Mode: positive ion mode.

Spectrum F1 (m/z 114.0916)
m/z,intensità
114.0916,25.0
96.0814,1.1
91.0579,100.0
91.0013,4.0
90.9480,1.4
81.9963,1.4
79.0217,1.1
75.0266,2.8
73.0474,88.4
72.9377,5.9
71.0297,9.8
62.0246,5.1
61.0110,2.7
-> Best ion formula, uncertain: C6H12NO+. This spectrum alone may not be enough to confirm it. Some main peaks are unassigned, so the spectrum may be mixed. Elutes at 8.1 min.

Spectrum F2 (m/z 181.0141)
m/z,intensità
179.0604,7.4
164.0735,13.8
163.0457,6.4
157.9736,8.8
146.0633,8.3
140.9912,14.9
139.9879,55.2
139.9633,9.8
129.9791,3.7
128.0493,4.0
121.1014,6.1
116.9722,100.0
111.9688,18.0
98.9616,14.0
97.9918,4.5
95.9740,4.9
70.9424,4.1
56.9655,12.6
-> Reads as inorganic or metal-containing ion. (p = 0.80). Elutes at 8.1 min.

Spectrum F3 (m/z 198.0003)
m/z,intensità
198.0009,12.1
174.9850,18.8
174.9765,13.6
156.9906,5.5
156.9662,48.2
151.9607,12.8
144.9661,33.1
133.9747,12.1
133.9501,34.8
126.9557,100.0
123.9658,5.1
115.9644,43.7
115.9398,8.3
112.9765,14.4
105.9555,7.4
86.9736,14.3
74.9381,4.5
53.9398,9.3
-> Reads as inorganic or metal-containing ion. (p = 0.80). Elutes at 8.1 min.

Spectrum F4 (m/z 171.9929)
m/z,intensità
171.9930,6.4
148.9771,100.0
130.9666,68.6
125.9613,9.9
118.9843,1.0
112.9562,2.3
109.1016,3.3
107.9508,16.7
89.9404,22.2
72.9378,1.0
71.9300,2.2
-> Reads as inorganic or metal-containing ion. (p = 0.80). Elutes at 8.1 min.

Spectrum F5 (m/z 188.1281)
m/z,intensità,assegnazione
171.1013,3.9,
170.1177,100.0,C9H16NO2+
164.9925,2.8,
164.9425,2.7,
163.9401,3.6,
153.0912,18.3,C9H13O2+
152.1072,13.2,C9H14NO+
142.1229,19.4,C8H16NO+
135.0807,17.8,C9H11O+
125.0964,25.3,C8H13O+
124.1125,6.7,C8H14N+
109.1016,2.5,
107.0860,18.2,C8H11+
97.1018,15.8,C7H13+
93.0705,2.9,
84.9603,2.8,
83.0861,7.2,C6H11+
55.0550,2.9,
-> [M+H]+ of C9H17NO3; best candidate, uncertain: 9-amino-9-oxononanoic acid, NC(=O)CCCCCCCC(=O)O. Likely class: Fatty Acyls. (p = 0.52). Elutes at 8.1 min.
Chance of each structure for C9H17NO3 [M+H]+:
9-amino-9-oxononanoic acid, NC(=O)CCCCCCCC(=O)O: 52%
8-amino-7-oxononanoic acid, CC(N)C(=O)CCCCCC(=O)O: 7%
8-amino-2-methyl-8-oxooctanoic acid, CC(CCCCCC(N)=O)C(=O)O: 5%
something else: 36%

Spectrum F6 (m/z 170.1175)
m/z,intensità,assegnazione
170.1177,79.1,C9H16NO2+ precursor
153.0911,28.1,C9H13O2+
152.1069,19.3,C9H14NO+
146.9817,100.0,
142.1228,34.2,C8H16NO+
135.0805,59.7,C9H11O+
128.9713,74.8,
128.9508,23.3,
125.0963,89.6,C8H13O+
124.1123,48.0,C8H14N+
113.9640,24.9,
107.0860,75.5,C8H11+
105.9554,16.0,
97.1017,75.5,C7H13+
87.9451,23.2,
83.0861,48.7,C6H11+
79.0548,24.6,C6H7+
55.0549,20.2,C4H7+
-> Composition C9H16NO2+; not identified further. (p = 1.00). Elutes at 8.1 min.

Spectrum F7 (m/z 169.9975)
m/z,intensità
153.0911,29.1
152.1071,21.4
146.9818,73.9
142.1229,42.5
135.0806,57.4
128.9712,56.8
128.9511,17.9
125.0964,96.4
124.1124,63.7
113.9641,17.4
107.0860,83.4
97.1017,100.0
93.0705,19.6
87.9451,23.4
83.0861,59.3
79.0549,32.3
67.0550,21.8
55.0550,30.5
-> Reads as inorganic or metal-containing ion. A better scan would help confirm this. (p = 0.78). Elutes at 8.1 min.

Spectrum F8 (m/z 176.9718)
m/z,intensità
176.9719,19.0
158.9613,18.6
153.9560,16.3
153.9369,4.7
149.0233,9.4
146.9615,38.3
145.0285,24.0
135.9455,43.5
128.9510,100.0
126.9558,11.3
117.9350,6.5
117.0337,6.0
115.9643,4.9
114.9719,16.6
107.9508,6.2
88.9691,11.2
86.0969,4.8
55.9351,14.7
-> Reads as inorganic or metal-containing ion. (p = 0.80). Elutes at 8.1 min.

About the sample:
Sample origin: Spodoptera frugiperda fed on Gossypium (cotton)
MS platform: Q Exactive
Preparation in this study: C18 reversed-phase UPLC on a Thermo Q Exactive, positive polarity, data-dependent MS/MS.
Material: larval midgut content
Method: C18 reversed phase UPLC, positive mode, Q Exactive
Dataset: Massive Cotton pos gutcontent faeces
